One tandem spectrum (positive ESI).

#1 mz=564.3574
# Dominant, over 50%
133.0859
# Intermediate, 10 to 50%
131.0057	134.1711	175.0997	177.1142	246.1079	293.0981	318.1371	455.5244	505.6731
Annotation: Tentative composition C24H54NO13+. Estimated probability 0.75. tR 194 s.
Peak assignments: 133.0859 C6H13O3+ | 175.0997 C11H13NO+• | 177.1142 C11H15NO+• | 318.1371 C10H24NO10+

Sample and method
Species named by the depositors: Pseudomonas aeruginosa group
MS platform: maXis
Material: sputum culture in artificial CF medium
Setting: pH 5.5
Health: cystic fibrosis
Title: WinCF pH Experiments
Repository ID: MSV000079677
